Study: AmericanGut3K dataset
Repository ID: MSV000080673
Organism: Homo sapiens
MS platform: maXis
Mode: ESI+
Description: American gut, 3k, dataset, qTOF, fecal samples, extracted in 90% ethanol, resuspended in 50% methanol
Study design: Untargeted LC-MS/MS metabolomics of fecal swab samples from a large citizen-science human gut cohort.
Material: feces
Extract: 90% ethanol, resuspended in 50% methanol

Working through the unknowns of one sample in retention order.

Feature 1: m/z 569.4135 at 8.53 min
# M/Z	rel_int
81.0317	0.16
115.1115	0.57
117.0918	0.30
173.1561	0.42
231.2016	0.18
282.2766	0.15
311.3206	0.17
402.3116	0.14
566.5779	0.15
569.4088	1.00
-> Small ions: 117.0918 C6H13O2+.

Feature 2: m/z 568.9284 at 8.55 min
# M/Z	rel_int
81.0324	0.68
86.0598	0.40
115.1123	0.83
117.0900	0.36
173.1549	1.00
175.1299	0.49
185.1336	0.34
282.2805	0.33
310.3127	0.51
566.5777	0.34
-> Small ions: 115.1123 C7H15O+, 86.0598 C4H8NO+.

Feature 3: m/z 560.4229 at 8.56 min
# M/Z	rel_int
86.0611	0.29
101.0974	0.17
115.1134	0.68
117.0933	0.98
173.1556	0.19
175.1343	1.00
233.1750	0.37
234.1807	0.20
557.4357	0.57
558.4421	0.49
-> Unassigned.

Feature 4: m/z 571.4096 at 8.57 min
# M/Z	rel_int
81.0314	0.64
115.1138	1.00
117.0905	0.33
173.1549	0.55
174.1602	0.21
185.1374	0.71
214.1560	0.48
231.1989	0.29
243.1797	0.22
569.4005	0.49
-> No annotation.

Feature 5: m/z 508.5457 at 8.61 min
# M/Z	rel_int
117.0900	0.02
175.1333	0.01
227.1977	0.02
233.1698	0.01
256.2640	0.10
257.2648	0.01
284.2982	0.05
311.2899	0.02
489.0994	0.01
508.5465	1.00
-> Likely formula C34H69NO ([M+H]+, ion C34H70NO+).

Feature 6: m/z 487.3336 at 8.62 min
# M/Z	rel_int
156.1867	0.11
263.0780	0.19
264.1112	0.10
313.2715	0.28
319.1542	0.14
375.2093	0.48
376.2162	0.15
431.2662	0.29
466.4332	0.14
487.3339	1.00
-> Ion formula C30H48O3P+; adduct and structure open. This scan alone may not settle the call.

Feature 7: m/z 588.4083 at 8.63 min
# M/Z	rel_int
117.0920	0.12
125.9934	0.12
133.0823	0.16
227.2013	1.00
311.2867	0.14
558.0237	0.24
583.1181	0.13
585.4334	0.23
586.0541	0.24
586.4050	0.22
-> Best ion formula, uncertain: C31H58NO9+. This scan alone may not settle the call.

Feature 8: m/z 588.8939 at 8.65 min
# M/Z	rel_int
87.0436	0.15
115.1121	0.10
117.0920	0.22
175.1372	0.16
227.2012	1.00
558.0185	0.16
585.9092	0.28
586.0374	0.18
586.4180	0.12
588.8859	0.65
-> Small ions: 115.1121 C7H15O+, 87.0436 C4H7O2+.

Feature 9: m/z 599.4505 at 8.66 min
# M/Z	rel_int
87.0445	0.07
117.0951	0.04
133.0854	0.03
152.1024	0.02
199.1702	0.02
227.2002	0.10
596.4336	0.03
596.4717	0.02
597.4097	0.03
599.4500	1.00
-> Best ion formula, uncertain: C32H64NaO8+. This scan alone may not settle the call.

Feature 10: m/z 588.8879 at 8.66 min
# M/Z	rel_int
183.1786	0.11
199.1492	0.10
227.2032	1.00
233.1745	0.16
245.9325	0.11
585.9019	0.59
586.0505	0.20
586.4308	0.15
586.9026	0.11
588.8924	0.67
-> No annotation.

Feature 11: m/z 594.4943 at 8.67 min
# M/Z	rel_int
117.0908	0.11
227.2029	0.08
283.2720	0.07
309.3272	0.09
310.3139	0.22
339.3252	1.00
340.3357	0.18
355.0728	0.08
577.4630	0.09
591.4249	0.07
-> Best ion formula, uncertain: C32H68NO8+. Another ion of the same compound would help confirm this. Some main peaks are unassigned, so the spectrum may be mixed.

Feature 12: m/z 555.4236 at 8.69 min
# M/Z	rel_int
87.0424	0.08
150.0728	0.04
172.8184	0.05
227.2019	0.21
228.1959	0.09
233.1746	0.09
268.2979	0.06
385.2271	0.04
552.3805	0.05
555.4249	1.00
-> Ion formula C30H60NaO7+; adduct and structure open. This scan alone may not settle the call.

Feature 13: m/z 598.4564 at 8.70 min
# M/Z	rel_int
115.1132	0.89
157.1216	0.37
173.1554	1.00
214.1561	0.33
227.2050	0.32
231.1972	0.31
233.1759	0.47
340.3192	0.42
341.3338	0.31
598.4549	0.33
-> Best ion formula, uncertain: C30H64NO10+. This scan alone may not settle the call.

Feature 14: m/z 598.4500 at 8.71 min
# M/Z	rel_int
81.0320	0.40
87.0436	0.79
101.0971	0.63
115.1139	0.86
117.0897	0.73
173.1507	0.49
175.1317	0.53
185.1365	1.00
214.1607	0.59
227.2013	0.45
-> Best ion formula, uncertain: C30H64NO10+. This scan alone may not settle the call.

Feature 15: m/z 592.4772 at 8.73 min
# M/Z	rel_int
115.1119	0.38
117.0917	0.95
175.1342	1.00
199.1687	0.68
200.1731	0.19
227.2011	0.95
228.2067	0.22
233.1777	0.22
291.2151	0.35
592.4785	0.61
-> Best ion formula, uncertain: C32H66NO8+. This scan alone may not settle the call.
